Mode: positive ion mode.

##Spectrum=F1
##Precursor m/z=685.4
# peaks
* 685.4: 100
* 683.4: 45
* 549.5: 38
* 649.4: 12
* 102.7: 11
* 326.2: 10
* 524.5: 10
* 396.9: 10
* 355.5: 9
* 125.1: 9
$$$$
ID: Composition C42H63NaO4P+; not identified further. Another ion of the same compound would help confirm this. Retention time: 568 s.

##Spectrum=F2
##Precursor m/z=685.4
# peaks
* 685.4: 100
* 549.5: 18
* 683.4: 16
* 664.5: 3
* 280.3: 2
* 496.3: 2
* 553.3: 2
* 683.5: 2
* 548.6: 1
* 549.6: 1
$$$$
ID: Tentative composition C42H63NaO4P+. Another ion of the same compound would help confirm this. Retention time: 599 s.

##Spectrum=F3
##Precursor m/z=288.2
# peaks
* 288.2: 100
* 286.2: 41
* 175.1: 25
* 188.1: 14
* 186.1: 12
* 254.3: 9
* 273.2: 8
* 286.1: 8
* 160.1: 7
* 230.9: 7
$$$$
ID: Tentative composition C18H26NO2+. This scan alone may not settle the call. Retention time: 603 s.

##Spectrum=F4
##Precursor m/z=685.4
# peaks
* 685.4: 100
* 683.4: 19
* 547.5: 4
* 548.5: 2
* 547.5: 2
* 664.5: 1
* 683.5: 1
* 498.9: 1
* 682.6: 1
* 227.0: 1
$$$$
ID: Composition C42H63NaO4P+; not identified further. Another ion of the same compound would help confirm this. Retention time: 715 s.

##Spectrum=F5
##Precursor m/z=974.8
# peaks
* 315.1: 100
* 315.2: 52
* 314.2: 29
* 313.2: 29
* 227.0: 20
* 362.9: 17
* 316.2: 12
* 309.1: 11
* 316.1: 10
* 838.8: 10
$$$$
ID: Tentative composition C63H108NO6+. This scan alone may not settle the call. Retention time: 730 s.

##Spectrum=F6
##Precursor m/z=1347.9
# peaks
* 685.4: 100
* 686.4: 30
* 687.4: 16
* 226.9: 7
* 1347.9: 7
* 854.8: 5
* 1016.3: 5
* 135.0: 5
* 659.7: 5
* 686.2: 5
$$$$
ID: Composition C84H126NaO8P2+; not identified further. Another ion of the same compound would help confirm this. Retention time: 733 s.

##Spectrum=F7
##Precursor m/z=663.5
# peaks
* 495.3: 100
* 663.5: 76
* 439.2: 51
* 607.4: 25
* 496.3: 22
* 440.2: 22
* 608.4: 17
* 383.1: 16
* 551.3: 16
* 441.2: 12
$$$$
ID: Tentative composition C42H64O4P+. This scan alone may not settle the call. (p = 0.87). Retention time: 750 s.
Candidates for C42H63O4P [M+H]+, with the chance of each: 0.31 Tris(2,4-di-tert-butylphenyl)phosphate, CC(C)(C)c1ccc(OP(=O)(Oc2ccc(C(C)(C)C)cc2C(C)(C)C)Oc2ccc(C(C)(C)C)cc2C(C)(C)C)c(C(C)(C)C)c1 | 0.05 tris(2,6-ditert-butylphenyl) phosphate, CC(C)(C)c1cccc(C(C)(C)C)c1OP(=O)(Oc1c(C(C)(C)C)cccc1C(C)(C)C)Oc1c(C(C)(C)C)cccc1C(C)(C)C | 0.64 none of these

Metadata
Species: Pseudomonas
Acquired on: maXis
Preparation in this study: Bacterial cultures extracted with ethyl acetate or methanol; LC-MS on a maXis qTOF.
Study design: Pseudomonas isolates from human cystic fibrosis lungs were cultured and extracted with ethyl acetate or methanol for metabolomics. Controls are solvent or medium blanks. The design compares extraction solvents across isolates.
Sample metadata: extract: methanol
Study: Pseudomonas Isolates HumanLung CF
Repository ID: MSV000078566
